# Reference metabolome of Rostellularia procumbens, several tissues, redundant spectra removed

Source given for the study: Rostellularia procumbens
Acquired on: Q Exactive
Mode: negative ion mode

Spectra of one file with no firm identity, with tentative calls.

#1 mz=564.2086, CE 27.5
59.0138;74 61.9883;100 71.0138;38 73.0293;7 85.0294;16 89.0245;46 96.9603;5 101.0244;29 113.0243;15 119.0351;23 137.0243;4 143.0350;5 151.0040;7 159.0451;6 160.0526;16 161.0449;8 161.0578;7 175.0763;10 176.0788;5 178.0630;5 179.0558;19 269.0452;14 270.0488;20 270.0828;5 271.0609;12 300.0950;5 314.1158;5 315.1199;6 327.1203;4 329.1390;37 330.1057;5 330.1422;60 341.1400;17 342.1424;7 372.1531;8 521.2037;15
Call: Tentative composition C27H34NO12-.
Peak assignments: 521.2037 C26H33O11- (loss of HNCO) | 341.1400 C20H21O5- | 329.1390 C19H21O5- | 271.0609 C15H11O5- | 270.0828 C8H16NO9- | 269.0452 C15H9O5- | 179.0558 C6H11O6- | 175.0763 C11H11O2- | 161.0449 C6H9O5- | 160.0526 C10H8O2-• | 159.0451 C10H7O2- | 143.0350 C6H7O4- | 137.0243 C7H5O3- | 119.0351 C4H7O4- | 113.0243 C5H5O3- | 101.0244 C4H5O3- | 89.0245 C3H5O3- | 85.0294 C4H5O2- | 73.0293 C3H5O2- | 71.0138 C3H3O2- | 59.0138 C2H3O2-

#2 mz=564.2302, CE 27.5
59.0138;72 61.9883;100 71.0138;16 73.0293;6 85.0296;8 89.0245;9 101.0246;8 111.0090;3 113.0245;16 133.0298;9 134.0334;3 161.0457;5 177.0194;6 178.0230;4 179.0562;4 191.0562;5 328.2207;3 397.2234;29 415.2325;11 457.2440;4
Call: Small ions: 113.0245 C5H5O3-, 101.0246 C4H5O3-, 89.0245 C3H5O3-, 85.0296 C4H5O2-, 73.0293 C3H5O2-, 71.0138 C3H3O2-, 59.0138 C2H3O2-. Formula: undetermined. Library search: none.

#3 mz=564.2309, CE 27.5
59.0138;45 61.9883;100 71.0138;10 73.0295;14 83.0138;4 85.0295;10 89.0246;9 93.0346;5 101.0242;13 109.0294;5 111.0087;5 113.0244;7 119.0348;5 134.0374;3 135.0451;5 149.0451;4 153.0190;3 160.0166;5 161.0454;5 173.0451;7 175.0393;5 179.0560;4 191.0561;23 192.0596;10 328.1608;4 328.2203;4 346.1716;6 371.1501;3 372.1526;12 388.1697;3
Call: Small ions: 113.0244 C5H5O3-, 111.0087 C5H3O3-, 101.0242 C4H5O3-, 89.0246 C3H5O3-, 85.0295 C4H5O2-, 73.0295 C3H5O2-, 71.0138 C3H3O2-, 59.0138 C2H3O2-. Formula: undetermined. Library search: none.

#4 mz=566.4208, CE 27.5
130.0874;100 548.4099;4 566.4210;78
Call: C36H56NO4-; most likely C36H57NO4 as [M-H]-. No structure assigned.
Peak assignments: 566.4210 precursor | 130.0874 C6H12NO2-

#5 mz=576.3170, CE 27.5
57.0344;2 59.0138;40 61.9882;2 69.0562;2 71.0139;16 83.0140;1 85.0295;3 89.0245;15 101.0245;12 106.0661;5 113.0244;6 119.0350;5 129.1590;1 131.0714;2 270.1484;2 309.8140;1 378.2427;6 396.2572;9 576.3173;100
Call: Tentative composition C31H46NO9-.
Peak assignments: 576.3173 precursor | 378.2427 C22H34O5-• | 131.0714 C6H11O3- | 119.0350 C4H7O4- | 113.0244 C5H5O3- | 106.0661 C7H8N- | 101.0245 C4H5O3- | 89.0245 C3H5O3- | 85.0295 C4H5O2- | 71.0139 C3H3O2- | 59.0138 C2H3O2- | 57.0344 C3H5O-

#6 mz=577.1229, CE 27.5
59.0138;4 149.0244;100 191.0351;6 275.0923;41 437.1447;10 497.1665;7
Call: Ranked ion formulas (unconfirmed): C23H29O15S-, score 0.65. Top candidate: [M-H]- of C23H30O15S. Assuming C23H29O15S-: fragment formulas: 497.1665 C23H29O12-, 437.1447 C21H25O10-, 275.0923 C15H15O5-, 191.0351 C10H7O4-, 149.0244 C8H5O3-. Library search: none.

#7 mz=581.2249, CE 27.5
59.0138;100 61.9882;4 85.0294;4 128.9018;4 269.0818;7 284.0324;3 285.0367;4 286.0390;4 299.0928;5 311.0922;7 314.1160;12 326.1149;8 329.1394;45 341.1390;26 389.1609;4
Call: Tentative composition C28H37O13-.
Peak assignments: 341.1390 C20H21O5- | 329.1394 C19H21O5- | 314.1160 C18H18O5-• | 311.0922 C18H15O5- | 299.0928 C17H15O5- | 269.0818 C16H13O4- | 59.0138 C2H3O2-

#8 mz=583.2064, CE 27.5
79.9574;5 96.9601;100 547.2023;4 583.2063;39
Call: Ranked ion formulas (unconfirmed): C24H39O14S-, score 0.13. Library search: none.

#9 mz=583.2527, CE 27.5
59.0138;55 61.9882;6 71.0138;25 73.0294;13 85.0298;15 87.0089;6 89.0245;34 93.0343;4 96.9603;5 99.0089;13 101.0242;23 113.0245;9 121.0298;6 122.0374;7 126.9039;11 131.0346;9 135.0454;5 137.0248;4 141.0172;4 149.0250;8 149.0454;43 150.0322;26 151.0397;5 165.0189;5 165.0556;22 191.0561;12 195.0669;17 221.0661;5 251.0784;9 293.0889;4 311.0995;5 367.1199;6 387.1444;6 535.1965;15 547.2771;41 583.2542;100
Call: Tentative composition C26H44ClO12-.
Peak assignments: 583.2542 precursor | 547.2771 C26H43O12- (loss of HCl) | 535.1965 C24H36ClO11- (loss of C2H8O) | 311.0995 C11H19O10- | 293.0889 C11H17O9- | 251.0784 C9H15O8- | 221.0661 C8H13O7- | 195.0669 C10H11O4- | 191.0561 C7H11O6- | 165.0556 C9H9O3- | 165.0189 C8H5O4- | 151.0397 C8H7O3- | 150.0322 C8H6O3-• | 149.0454 C5H9O5- | 149.0250 C8H5O3- | 137.0248 C7H5O3- | 135.0454 C8H7O2- | 131.0346 C5H7O4- | 122.0374 C7H6O2-• | 121.0298 C7H5O2- | 113.0245 C5H5O3- | 101.0242 C4H5O3- | 99.0089 C4H3O3- | 93.0343 C6H5O- | 89.0245 C3H5O3- | 87.0089 C3H3O3- | 85.0298 C4H5O2- | 73.0294 C3H5O2- | 71.0138 C3H3O2- | 59.0138 C2H3O2-

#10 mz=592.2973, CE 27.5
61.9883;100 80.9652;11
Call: Ranked ion formulas (unconfirmed): C28H50NO8S2-, score 0.48. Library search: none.

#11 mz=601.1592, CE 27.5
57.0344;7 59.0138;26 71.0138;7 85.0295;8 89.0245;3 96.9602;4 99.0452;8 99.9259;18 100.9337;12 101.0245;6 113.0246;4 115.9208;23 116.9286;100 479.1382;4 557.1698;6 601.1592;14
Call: Small ions: 101.0245 C4H5O3-, 99.0452 C5H7O2-, 85.0295 C4H5O2-, 71.0138 C3H3O2-, 59.0138 C2H3O2-, 57.0344 C3H5O-. Formula: undetermined. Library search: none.

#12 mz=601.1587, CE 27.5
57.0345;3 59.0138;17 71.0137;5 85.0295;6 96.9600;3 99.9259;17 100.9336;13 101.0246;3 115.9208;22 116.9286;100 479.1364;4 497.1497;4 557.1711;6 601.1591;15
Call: Small ions: 85.0295 C4H5O2-, 59.0138 C2H3O2-. Formula: undetermined. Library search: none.

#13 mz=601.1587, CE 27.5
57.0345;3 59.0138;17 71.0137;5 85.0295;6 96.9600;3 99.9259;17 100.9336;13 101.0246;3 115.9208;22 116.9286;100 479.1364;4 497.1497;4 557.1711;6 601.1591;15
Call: Small ions: 85.0295 C4H5O2-, 59.0138 C2H3O2-. Formula: undetermined. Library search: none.

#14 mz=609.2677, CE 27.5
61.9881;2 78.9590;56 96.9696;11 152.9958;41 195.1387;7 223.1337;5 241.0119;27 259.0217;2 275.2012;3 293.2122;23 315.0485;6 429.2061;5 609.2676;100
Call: Tentatively the lipid LPI 18:3;O (C27H47O13P, [M-H]-).
Peak assignments: 609.2676 precursor | 429.2061 C21H34O7P- (loss of C6H12O6) | 315.0485 C9H16O10P- | 293.2122 C18H29O3- | 275.2012 C18H27O2- | 241.0119 C6H10O8P- | 223.1337 C13H19O3- | 195.1387 C12H19O2- | 152.9958 C3H6O5P- | 96.9696 H2O4P- | 78.9590 O3P-

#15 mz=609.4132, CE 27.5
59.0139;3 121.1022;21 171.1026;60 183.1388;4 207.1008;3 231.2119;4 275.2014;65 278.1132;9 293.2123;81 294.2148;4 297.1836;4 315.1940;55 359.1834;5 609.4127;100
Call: Small ions: 171.1026 C9H15O3-, 121.1022 C9H13-. Formula: undetermined. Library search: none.

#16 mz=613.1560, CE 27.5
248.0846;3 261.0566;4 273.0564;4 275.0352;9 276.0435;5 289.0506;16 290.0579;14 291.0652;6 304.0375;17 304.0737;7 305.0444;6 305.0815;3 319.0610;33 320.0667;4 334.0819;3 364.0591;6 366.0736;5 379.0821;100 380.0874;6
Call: C30H29O14-; most likely C29H28O12 as [M+HCOO]-. No structure assigned. Likely class: Lignan glycosides.
Peak assignments: 379.0821 C21H15O7- | 319.0610 C19H11O5- | 290.0579 C18H10O4-•
